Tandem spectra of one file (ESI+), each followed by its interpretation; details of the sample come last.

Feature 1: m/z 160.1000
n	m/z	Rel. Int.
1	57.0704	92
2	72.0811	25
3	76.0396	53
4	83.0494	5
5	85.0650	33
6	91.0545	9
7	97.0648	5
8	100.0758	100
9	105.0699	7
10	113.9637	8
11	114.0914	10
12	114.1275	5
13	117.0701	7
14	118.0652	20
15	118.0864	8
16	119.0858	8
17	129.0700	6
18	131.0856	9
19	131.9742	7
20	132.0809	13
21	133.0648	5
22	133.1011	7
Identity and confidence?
By mass alone: 132.0809 C9H10N+, 131.0856 C10H11+, 129.0700 C10H9+, 119.0858 C9H11+, 118.0652 C8H8N+, 117.0701 C9H9+, 105.0699 C8H9+, 91.0545 C7H7+. tR 4.5 min.

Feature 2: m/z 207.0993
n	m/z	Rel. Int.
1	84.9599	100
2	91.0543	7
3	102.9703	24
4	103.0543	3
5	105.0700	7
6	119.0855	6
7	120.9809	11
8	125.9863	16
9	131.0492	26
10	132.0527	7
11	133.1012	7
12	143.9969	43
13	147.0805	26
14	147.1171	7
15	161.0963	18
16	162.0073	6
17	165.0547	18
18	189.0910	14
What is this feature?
Composition C10H16NaO3+; not identified further. Another ion of the same compound would help confirm this. Much of the strong signal is not assigned to this ion. tR 4.5 min.

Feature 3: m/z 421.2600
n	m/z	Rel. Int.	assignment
1	69.0703	3	C5H9+
2	81.0701	7	C6H9+
3	85.0651	3	C5H9O+
4	93.0698	3	C7H9+
5	95.0856	3	C7H11+
6	105.0702	4	C8H9+
7	107.0859	9	C8H11+
8	119.0858	4	C9H11+
9	121.1012	3	C9H13+
10	131.0858	6	C10H11+
11	133.1015	3	C10H13+
12	145.1012	3	C11H13+
13	159.1171	3	C12H15+
14	183.1170	3	C14H15+
15	253.1403	4
16	255.1756	3	C18H23O+ (loss of C6H14O5)
17	261.1469	10
18	299.0797	3
19	321.2195	3
20	403.2475	7	C24H35O5+ (loss of H2O)
21	403.2936	6
22	421.2574	100	precursor
Identity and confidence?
Ion formula probably C24H37O6+. A better scan would help confirm this. tR 4.5 min.
Ranked candidates for C24H36O6 [M+H]+: CC12CCC3C(C)(CCC4(O)CC(O)CCC34CO)C1(O)CCC2C1=CC(=O)OC1 0.14 | CC(CO)C1(C)C(CC(=O)O)CCC2C1CCC1(C)C(C3=CC(=O)OC3)CCC21O 0.06 | not listed 0.80

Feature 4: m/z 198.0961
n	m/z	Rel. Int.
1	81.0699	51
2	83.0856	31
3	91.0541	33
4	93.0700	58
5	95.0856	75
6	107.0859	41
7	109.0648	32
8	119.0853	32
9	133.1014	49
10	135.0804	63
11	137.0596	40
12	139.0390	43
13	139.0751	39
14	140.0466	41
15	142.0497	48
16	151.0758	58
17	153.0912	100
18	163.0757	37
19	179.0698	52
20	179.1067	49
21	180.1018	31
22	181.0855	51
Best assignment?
By mass alone: 133.1014 C10H13+, 119.0853 C9H11+, 107.0859 C8H11+, 95.0856 C7H11+, 93.0700 C7H9+, 91.0541 C7H7+, 83.0856 C6H11+, 81.0699 C6H9+. Possible markers: 91.0541 (benzyl or tropylium). tR 4.5 min.

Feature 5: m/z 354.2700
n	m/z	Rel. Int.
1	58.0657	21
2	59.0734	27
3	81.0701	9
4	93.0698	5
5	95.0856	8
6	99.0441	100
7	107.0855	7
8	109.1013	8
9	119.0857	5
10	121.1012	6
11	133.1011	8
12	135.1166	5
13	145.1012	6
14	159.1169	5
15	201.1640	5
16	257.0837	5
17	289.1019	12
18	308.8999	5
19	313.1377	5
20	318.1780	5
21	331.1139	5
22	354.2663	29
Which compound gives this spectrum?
By mass alone: 145.1012 C11H13+, 135.1166 C10H15+, 133.1011 C10H13+, 121.1012 C9H13+, 109.1013 C8H13+, 107.0855 C8H11+, 95.0856 C7H11+, 93.0698 C7H9+, 81.0701 C6H9+, 58.0657 C3H8N+. tR 4.6 min.

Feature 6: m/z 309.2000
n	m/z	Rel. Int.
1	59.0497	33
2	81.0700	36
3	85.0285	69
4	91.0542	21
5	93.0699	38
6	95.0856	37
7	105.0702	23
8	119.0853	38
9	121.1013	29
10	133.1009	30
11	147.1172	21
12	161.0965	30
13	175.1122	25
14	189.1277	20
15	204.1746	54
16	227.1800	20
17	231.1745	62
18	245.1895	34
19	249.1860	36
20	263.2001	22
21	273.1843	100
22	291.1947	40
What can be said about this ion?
By mass alone: 147.1172 C11H15+, 133.1009 C10H13+, 121.1013 C9H13+, 119.0853 C9H11+, 105.0702 C8H9+, 95.0856 C7H11+, 93.0699 C7H9+, 91.0542 C7H7+, 85.0285 C4H5O2+, 81.0700 C6H9+, 59.0497 C3H7O+. Possible markers: 91.0542 (benzyl or tropylium). tR 4.6 min.

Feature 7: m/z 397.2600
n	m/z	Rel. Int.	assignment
1	69.0702	9	C5H9+
2	79.0546	9	C6H7+
3	81.0701	19	C6H9+
4	93.0701	9	C7H9+
5	95.0856	20	C7H11+
6	107.0855	9	C8H11+
7	109.1012	17	C8H13+
8	119.0856	17	C9H11+
9	131.0855	9	C10H11+
10	133.1011	19	C10H13+
11	145.1013	9	C11H13+
12	149.1330	8	C11H17+
13	161.1333	13	C12H17+
14	227.1262	15
15	255.1576	15
16	315.2309	16	C21H31O2+ (loss of CH6O4)
17	325.2163	33	C22H29O2+ (loss of H8O4)
18	343.2263	47	C22H31O3+ (loss of 3 H2O)
19	361.2368	34	C22H33O4+ (loss of 2 H2O)
20	379.2495	9	C22H35O5+ (loss of H2O)
21	379.3151	23
22	397.2562	100	precursor
What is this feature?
Ion formula probably C22H37O6+. Another ion of the same compound would help confirm this. tR 4.7 min.

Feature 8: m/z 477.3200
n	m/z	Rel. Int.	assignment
1	67.0547	4
2	69.0340	4	C4H5O+
3	79.0545	3
4	81.0702	6	C6H9+
5	93.0700	4
6	95.0856	4
7	107.0857	10	C8H11+
8	119.0856	100	C9H11+
9	120.0890	15
10	121.1011	3
11	129.0544	4
12	135.0807	28	C9H11O+
13	136.0838	5
14	335.2576	4	C21H35O3+ (loss of C7H10O3)
15	437.1934	28
What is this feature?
Ion formula probably C28H45O6+. Another ion of the same compound would help confirm this. tR 4.8 min.

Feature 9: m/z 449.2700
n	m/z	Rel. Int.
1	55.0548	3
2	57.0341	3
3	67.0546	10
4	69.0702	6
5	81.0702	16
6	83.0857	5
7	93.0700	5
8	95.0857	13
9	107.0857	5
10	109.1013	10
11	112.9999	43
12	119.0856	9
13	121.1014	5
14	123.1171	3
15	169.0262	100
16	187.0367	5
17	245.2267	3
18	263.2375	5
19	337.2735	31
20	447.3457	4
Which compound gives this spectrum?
By mass alone: 119.0856 C9H11+, 109.1013 C8H13+, 107.0857 C8H11+, 95.0857 C7H11+, 93.0700 C7H9+, 81.0702 C6H9+, 69.0702 C5H9+, 67.0546 C5H7+. tR 5.3 min.

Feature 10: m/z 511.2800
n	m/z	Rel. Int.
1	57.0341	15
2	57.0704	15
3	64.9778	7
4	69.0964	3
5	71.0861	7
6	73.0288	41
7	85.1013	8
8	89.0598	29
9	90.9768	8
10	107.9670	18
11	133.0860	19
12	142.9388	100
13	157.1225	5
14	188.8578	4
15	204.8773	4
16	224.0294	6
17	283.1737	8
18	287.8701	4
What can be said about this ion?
By mass alone: 89.0598 C4H9O2+, 85.1013 C6H13+, 73.0288 C3H5O2+, 71.0861 C5H11+, 57.0704 C4H9+, 57.0341 C3H5O+. Possible markers: 89.0598 (polyethylene glycol unit). tR 7.7 min.

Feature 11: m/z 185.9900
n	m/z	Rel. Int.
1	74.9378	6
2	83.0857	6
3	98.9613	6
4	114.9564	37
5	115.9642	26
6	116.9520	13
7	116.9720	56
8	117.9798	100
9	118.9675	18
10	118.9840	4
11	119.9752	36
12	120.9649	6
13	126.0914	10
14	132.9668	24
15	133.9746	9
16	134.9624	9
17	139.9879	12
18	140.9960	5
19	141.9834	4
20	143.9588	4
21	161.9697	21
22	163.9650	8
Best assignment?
Reads as inorganic or metal-containing ion. tR 7.7 min.

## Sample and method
Organism: Homo sapiens
Acquired on: Q Exactive
Preparation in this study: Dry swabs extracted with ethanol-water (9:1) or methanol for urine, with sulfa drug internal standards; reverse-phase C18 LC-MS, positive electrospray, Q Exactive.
Material: urine
Method: C18 positive ESI, Q Exactive
Clinical group: healthy
Extract: methanol
Project: Amerindians UrbanizationGradient
Tags: feces, urine, skin, urban
Repository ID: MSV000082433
